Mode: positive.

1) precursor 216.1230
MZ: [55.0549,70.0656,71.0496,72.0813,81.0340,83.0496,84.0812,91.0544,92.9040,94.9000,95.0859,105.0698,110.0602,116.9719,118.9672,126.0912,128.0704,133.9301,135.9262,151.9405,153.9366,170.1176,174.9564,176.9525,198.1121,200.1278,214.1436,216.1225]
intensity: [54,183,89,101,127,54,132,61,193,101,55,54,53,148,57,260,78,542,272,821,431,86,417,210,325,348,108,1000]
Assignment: The ion is C10H18NO4+. This scan alone may not settle the call. Much of the strong signal is not assigned to this ion. Retention time: 342 s.

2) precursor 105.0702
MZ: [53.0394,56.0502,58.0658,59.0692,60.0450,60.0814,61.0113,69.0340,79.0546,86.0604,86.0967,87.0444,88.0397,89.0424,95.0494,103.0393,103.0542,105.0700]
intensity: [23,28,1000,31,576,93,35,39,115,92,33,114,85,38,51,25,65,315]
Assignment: The ion is C8H9+. Possibly formed in the source. Much of the strong signal is not assigned to this ion. Retention time: 343 s.

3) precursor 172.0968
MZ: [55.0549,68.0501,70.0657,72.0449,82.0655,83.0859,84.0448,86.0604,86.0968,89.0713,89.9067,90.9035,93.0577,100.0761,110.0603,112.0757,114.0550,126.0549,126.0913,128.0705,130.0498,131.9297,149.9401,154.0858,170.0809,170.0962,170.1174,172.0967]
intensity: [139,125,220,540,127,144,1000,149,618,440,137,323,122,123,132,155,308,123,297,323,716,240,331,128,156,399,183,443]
ann: ["C4H7+","C4H6N+","C4H8N+","C3H6NO+","C5H8N+ loss of C3H6O3","C6H11+ loss of C2H3NO3","C4H6NO+ loss of C4H8O2","C4H8NO+ loss of C4H6O2","C5H12N+ loss of C3H2O3",null,null,null,"C6H7N+•","C5H10NO+ loss of C3H4O2","C6H8NO+ loss of C2H6O2","C6H10NO+ loss of C2H4O2","C5H8NO2+ loss of C3H6O","C6H8NO2+ loss of C2H6O","C7H12NO+ loss of CH2O2","C6H10NO2+ loss of C2H4O","C5H8NO3+ loss of C3H6",null,null,"C8H12NO2+ loss of H2O",null,null,null,"C8H14NO3+ (precursor)"]
Assignment: Ion C8H14NO3+, likely [M+H]+ of C8H13NO3; structure open. Retention time: 345 s.

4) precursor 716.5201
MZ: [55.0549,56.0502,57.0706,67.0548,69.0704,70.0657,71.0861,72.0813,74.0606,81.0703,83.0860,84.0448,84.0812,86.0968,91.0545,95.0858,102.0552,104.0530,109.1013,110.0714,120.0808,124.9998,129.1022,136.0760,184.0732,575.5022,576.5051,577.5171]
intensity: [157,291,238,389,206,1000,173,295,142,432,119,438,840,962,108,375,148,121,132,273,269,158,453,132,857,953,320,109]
ann: ["C4H7+","C3H6N+","C4H9+","C5H7+","C5H9+","C4H8N+","C5H11+","C4H10N+","C3H8NO+","C6H9+","C6H11+","C4H6NO+","C5H10N+","C5H12N+","C7H7+","C7H11+","C4H8NO2+",null,"C8H13+",null,"C8H10N+","C2H6O4P+",null,"C8H10NO+","C5H15NO4P+","C37H67O4+",null,"C37H69O4+"]
Assignment: Best ion formula, uncertain: C39H75NO8P+. Retention time: 346 s.

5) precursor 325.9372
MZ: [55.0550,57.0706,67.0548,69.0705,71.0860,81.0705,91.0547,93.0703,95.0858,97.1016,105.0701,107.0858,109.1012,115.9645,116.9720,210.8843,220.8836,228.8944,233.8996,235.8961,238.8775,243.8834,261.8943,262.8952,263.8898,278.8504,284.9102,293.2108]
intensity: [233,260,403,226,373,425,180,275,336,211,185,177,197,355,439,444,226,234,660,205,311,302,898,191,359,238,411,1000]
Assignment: Likely inorganic or metal-containing ion. This scan alone may not settle the call. Retention time: 346 s.

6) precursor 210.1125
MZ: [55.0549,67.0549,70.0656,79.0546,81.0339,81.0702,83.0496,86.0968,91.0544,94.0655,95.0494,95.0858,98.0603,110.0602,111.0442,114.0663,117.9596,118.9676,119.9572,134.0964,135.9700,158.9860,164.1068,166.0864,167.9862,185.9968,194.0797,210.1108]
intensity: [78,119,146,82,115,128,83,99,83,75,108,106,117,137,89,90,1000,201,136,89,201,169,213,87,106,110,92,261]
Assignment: Best ion formula, uncertain: C11H16NO3+. Much of the strong signal is not assigned to this ion. Retention time: 347 s.

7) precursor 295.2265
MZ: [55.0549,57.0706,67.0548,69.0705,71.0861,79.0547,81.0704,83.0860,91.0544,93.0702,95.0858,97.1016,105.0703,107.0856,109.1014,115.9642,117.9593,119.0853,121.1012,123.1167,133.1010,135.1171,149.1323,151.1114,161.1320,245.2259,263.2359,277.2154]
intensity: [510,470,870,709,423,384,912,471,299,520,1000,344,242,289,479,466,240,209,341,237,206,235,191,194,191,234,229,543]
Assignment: Fragments with one fitting formula: 161.1320 C12H17+, 149.1323 C11H17+, 135.1171 C10H15+, 133.1010 C10H13+, 123.1167 C9H15+, 121.1012 C9H13+, 119.0853 C9H11+, 109.1014 C8H13+, 107.0856 C8H11+, 105.0703 C8H9+, 97.1016 C7H13+, 95.0858 C7H11+, 93.0702 C7H9+, 91.0544 C7H7+, 83.0860 C6H11+, 81.0704 C6H9+, 79.0547 C6H7+, 71.0861 C5H11+, 69.0705 C5H9+, 67.0548 C5H7+, 57.0706 C4H9+, 55.0549 C4H7+. Commonly read as 91.0544 (benzyl or tropylium), though other structures fit. Retention time: 347 s.

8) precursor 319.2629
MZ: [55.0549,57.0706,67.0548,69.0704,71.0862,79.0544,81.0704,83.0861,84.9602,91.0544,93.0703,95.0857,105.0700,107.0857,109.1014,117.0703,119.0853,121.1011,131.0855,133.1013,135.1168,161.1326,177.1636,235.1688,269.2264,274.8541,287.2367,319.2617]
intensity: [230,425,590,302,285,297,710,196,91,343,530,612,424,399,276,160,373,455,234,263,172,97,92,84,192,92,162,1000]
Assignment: Losses from the precursor: CH4O to 287.2367. Fragments with one fitting formula: 161.1326 C12H17+, 135.1168 C10H15+, 133.1013 C10H13+, 131.0855 C10H11+, 121.1011 C9H13+, 119.0853 C9H11+, 117.0703 C9H9+, 109.1014 C8H13+, 107.0857 C8H11+, 105.0700 C8H9+, 95.0857 C7H11+, 93.0703 C7H9+, 91.0544 C7H7+, 83.0861 C6H11+, 81.0704 C6H9+, 79.0544 C6H7+, 71.0862 C5H11+, 69.0704 C5H9+, 67.0548 C5H7+, 57.0706 C4H9+, 55.0549 C4H7+. Commonly read as 91.0544 (benzyl or tropylium), though other structures fit. Retention time: 347 s.

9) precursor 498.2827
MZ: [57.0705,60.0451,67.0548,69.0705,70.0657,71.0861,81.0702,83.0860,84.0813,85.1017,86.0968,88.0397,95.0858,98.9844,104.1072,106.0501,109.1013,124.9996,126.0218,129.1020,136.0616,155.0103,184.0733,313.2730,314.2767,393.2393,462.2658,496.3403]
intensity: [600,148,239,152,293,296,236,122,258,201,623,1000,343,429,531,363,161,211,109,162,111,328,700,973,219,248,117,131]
ann: ["C4H9+","C2H6NO+","C5H7+","C5H9+","C4H8N+","C5H11+","C6H9+","C6H11+","C5H10N+","C6H13+","C5H12N+","C3H6NO2+","C7H11+","H4O4P+","C5H14NO+","C3H8NO3+","C8H13+","C2H6O4P+",null,null,"C4H10NO4+","C3H8O5P+","C5H15NO4P+","C19H37O3+",null,"C19H38O6P+",null,null]
Assignment: A weak lead: LPS 16:0, C22H44NO9P, [M+H]+. Retention time: 347 s.

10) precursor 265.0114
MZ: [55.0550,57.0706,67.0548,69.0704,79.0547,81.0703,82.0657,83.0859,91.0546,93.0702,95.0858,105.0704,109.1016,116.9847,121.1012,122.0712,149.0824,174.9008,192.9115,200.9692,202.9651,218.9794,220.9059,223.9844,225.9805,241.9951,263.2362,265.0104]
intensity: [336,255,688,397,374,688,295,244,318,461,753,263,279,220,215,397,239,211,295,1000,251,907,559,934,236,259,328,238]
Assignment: Fragments with one fitting formula: 82.0657 C5H8N+, 81.0703 C6H9+, 79.0547 C6H7+, 69.0704 C5H9+, 67.0548 C5H7+, 57.0706 C4H9+, 55.0550 C4H7+. Retention time: 348 s.

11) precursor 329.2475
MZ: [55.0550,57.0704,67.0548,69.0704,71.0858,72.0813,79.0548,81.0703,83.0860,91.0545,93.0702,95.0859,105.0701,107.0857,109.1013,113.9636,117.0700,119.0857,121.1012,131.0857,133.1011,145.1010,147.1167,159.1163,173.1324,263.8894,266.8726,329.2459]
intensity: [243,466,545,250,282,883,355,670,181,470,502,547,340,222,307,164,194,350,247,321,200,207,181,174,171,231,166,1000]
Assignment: Fragments with one fitting formula: 173.1324 C13H17+, 159.1163 C12H15+, 147.1167 C11H15+, 145.1010 C11H13+, 133.1011 C10H13+, 131.0857 C10H11+, 121.1012 C9H13+, 119.0857 C9H11+, 117.0700 C9H9+, 109.1013 C8H13+, 107.0857 C8H11+, 105.0701 C8H9+, 95.0859 C7H11+, 93.0702 C7H9+, 91.0545 C7H7+, 83.0860 C6H11+, 81.0703 C6H9+, 79.0548 C6H7+, 72.0813 C4H10N+, 71.0858 C5H11+, 69.0704 C5H9+, 67.0548 C5H7+, 57.0704 C4H9+, 55.0550 C4H7+. Commonly read as 91.0545 (benzyl or tropylium), though other structures fit. Retention time: 348 s.

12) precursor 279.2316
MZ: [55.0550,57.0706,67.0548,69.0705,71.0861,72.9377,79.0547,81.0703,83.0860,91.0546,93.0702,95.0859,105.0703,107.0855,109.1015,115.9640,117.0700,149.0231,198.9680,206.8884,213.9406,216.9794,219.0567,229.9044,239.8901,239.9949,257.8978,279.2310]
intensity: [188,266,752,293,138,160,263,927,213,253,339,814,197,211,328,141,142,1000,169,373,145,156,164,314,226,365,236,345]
ann: ["C4H7+","C4H9+","C5H7+","C5H9+","C5H11+",null,"C6H7+","C6H9+","C6H11+","C7H7+","C7H9+","C7H11+","C8H9+","C8H11+","C8H13+",null,"C9H9+",null,null,null,null,null,null,null,null,null,null,"C18H31O2+ (precursor)"]
Assignment: The ion is C18H31O2+. Class: Fatty Acyls. Retention time: 348 s.

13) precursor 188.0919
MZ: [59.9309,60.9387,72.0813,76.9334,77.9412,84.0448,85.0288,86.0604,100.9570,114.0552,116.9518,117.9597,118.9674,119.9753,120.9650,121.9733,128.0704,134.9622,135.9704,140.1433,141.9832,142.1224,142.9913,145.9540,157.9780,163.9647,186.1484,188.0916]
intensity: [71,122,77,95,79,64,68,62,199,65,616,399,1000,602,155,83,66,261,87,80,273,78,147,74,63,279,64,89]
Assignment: Best ion formula, uncertain: C8H14NO4+. This ion alone may not settle the call. Much of the strong signal is not assigned to this ion. Retention time: 348 s.

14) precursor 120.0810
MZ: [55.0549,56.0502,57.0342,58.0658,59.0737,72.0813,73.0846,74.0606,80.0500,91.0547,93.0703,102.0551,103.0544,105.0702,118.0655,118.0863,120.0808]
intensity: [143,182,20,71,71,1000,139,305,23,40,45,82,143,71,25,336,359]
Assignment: The ion is C8H10N+. Retention time: 349 s.

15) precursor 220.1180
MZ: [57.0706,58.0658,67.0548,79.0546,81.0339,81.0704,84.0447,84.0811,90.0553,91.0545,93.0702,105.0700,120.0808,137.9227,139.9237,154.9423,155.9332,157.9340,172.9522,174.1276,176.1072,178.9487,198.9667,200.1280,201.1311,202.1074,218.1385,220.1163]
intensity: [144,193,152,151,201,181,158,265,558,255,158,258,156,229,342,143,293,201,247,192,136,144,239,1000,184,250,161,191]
ann: ["C4H9+","C3H8N+","C5H7+","C6H7+","C5H5O+","C6H9+","C4H6NO+","C5H10N+","C3H8NO2+","C7H7+","C7H9+","C8H9+","C8H10N+",null,null,null,null,null,null,null,null,null,null,null,null,"C9H16NO4+ loss of H2O",null,"C9H18NO5+ (precursor)"]
Assignment: Best ion formula, uncertain: C9H18NO5+. The call may need more than this one scan. Retention time: 349 s.

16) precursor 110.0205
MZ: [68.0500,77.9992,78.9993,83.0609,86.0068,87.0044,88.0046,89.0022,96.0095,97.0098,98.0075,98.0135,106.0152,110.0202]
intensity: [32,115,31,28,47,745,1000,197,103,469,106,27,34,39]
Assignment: Probably not a sample metabolite as such: magnesium adduct ion, MgC2H4N3O+. This scan alone may not settle the call. Retention time: 349 s.

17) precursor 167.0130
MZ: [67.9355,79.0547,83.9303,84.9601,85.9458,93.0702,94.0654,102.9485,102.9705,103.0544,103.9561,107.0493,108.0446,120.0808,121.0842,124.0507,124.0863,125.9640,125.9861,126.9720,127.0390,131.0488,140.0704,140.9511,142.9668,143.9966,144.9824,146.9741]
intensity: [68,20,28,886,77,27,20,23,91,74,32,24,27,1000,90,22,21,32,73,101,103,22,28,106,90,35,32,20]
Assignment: Likely inorganic or metal-containing ion. This scan alone may not settle the call. Retention time: 349 s.

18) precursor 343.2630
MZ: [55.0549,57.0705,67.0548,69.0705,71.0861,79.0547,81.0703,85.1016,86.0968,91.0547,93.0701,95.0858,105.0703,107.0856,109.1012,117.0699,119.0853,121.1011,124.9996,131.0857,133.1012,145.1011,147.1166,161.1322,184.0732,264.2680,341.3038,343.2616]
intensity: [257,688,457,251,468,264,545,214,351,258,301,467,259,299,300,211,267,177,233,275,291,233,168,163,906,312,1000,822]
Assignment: Fragments with one fitting formula: 161.1322 C12H17+, 147.1166 C11H15+, 145.1011 C11H13+, 133.1012 C10H13+, 131.0857 C10H11+, 121.1011 C9H13+, 119.0853 C9H11+, 117.0699 C9H9+, 109.1012 C8H13+, 107.0856 C8H11+, 105.0703 C8H9+, 95.0858 C7H11+, 93.0701 C7H9+, 91.0547 C7H7+, 86.0968 C5H12N+, 85.1016 C6H13+, 81.0703 C6H9+, 79.0547 C6H7+, 71.0861 C5H11+, 69.0705 C5H9+, 67.0548 C5H7+, 57.0705 C4H9+, 55.0549 C4H7+. Commonly read as 91.0547 (benzyl or tropylium), though other structures fit. Retention time: 350 s.

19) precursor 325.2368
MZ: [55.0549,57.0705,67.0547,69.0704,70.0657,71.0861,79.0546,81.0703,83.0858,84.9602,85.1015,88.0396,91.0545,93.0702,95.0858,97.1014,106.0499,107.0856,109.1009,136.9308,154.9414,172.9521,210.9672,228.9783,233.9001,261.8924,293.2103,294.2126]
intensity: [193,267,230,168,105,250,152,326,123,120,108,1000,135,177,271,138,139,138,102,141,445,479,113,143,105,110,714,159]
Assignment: Fragments with one fitting formula: 109.1009 C8H13+, 107.0856 C8H11+, 106.0499 C3H8NO3+, 97.1014 C7H13+, 95.0858 C7H11+, 93.0702 C7H9+, 91.0545 C7H7+, 88.0396 C3H6NO2+, 85.1015 C6H13+, 83.0858 C6H11+, 81.0703 C6H9+, 79.0546 C6H7+, 71.0861 C5H11+, 70.0657 C4H8N+, 69.0704 C5H9+, 67.0547 C5H7+, 57.0705 C4H9+, 55.0549 C4H7+. Retention time: 352 s.

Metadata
Source: Mus musculus
Acquired on: Q Exactive Plus
Health: acute Chagas disease
Material: liver
Time: 17 days after infection
Method: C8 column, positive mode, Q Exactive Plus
Strain: C3H/HeJ
Treatment: infected, vehicle (water)
Project: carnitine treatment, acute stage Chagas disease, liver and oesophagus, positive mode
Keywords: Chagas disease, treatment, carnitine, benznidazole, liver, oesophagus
